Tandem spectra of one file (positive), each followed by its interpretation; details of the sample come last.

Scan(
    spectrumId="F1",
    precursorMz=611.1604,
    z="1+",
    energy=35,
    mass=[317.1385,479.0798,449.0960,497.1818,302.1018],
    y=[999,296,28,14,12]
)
Ion formula probably C27H31O16+. This scan alone may not settle the call. Retention 43.3 min.

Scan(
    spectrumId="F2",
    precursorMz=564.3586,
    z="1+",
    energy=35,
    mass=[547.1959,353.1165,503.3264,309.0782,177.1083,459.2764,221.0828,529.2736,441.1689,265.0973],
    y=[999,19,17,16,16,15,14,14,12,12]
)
The ion is C24H54NO13+. This scan alone may not settle the call. Some main peaks are unassigned, so the spectrum may be mixed. Retention 42.2 min.

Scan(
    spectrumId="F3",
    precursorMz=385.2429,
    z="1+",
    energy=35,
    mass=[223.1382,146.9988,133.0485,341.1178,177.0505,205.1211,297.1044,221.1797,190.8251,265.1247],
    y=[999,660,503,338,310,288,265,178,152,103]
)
The ion is C17H37O9+. This ion alone may not settle the call. Retention 42.7 min.

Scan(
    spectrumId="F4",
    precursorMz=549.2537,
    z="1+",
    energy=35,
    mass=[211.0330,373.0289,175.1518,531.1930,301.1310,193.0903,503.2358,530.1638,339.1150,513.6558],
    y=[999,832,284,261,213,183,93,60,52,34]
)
The ion is C25H41O13+. This scan alone may not settle the call. Some main peaks are unassigned, so the spectrum may be mixed. Retention 43.0 min.

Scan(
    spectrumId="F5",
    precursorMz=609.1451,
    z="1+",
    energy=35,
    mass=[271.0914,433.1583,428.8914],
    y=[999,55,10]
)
Ion formula probably C27H29O16+. This scan alone may not settle the call. Some main peaks are unassigned, so the spectrum may be mixed. Retention 42.6 min.

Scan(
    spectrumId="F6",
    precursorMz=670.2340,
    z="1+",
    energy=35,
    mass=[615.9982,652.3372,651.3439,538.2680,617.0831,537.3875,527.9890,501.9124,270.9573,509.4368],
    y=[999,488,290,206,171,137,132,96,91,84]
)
Ion formula probably C30H40NO16+. Some main peaks are unassigned, so the spectrum may be mixed. Retention 42.4 min.

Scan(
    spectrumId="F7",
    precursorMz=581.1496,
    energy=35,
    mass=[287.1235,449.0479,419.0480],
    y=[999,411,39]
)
Ion formula probably C26H29O15+. This scan alone may not settle the call. Some main peaks are unassigned, so the spectrum may be mixed. Retention 43.3 min.

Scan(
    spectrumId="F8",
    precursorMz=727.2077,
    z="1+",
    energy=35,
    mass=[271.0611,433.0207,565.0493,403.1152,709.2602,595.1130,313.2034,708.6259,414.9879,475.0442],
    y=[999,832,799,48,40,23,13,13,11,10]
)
Ion formula probably C32H39O19+. This scan alone may not settle the call. Retention 42.9 min.

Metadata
Listed for the study as a whole: Petroselinum crispum, blank sample
Instrument: LTQ-FT (Thermo Fisher Scientific)
This injection: cultivar: Paramount; treatment: greenhouse grown, 34S labeled; organism: Petroselinum crispum; tissue: shoot
Study: LC-MS analysis of parsley
